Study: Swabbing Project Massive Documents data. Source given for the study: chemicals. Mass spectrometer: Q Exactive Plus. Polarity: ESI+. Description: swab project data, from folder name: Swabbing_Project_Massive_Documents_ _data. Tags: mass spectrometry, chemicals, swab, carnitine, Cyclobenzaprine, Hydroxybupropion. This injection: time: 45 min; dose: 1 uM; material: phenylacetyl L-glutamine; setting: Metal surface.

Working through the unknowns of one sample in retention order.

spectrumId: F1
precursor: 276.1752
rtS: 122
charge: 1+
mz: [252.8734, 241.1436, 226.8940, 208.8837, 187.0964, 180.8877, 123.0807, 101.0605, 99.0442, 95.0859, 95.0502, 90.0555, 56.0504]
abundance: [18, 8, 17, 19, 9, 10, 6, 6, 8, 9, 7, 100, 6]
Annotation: Best ion formula, uncertain: C20H22N+. This spectrum alone may not be enough to confirm it. Some main peaks are unassigned, so the spectrum may be mixed.

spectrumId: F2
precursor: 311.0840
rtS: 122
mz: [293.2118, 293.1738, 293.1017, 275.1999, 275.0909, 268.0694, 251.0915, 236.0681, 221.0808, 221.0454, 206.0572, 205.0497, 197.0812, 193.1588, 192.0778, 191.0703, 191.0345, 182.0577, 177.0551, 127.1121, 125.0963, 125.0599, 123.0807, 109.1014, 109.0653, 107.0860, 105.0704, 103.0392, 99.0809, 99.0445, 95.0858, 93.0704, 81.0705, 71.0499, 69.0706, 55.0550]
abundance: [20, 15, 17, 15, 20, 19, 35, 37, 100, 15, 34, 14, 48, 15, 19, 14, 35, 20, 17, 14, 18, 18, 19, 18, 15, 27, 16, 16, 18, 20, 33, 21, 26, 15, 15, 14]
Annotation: Reads as calcium adduct ion (CaC16H17NO3+). This scan alone may not settle the call.

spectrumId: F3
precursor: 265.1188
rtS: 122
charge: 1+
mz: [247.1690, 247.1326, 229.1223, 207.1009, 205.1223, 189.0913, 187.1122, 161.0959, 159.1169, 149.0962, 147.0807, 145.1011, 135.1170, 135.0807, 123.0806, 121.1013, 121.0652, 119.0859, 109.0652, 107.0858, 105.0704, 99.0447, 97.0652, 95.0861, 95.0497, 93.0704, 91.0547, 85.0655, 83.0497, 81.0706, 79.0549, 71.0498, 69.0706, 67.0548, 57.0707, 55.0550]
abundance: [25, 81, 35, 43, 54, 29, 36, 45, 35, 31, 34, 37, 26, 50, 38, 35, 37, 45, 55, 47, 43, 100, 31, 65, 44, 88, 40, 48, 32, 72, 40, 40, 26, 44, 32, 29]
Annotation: [M+H]+ of C13H16N2O4, probably Phenylacetylglutamine, NC(=O)CCC(NC(=O)Cc1ccccc1)C(=O)O. Likely class: Carboxylic acids and derivatives. This scan alone may not settle the call.
Peaks: 207.1009 C12H15O3+ (CH2N2O lost); 189.0913 C12H13O2+ (CH4N2O2 lost); 161.0959 C11H13O+; 159.1169 C12H15+; 149.0962 C10H13O+; 147.0807 C10H11O+; 145.1011 C11H13+; 135.1170 C10H15+; 135.0807 C9H11O+; 123.0806 C8H11O+; 121.1013 C9H13+; 121.0652 C8H9O+; 119.0859 C9H11+; 109.0652 C7H9O+; 107.0858 C8H11+; 105.0704 C8H9+; 99.0447 C5H7O2+; 97.0652 C6H9O+; 95.0861 C7H11+; 95.0497 C6H7O+; 93.0704 C7H9+; 91.0547 C7H7+ benzyl/tropylium; 85.0655 C5H9O+; 83.0497 C5H7O+; 81.0706 C6H9+; 79.0549 C6H7+; 71.0498 C4H7O+; 69.0706 C5H9+; 67.0548 C5H7+; 57.0707 C4H9+; 55.0550 C4H7+
Structure candidates for C13H16N2O4 [M+H]+, most likely first: Phenylacetylglutamine, NC(=O)CCC(NC(=O)Cc1ccccc1)C(=O)O 74%; not listed 26%
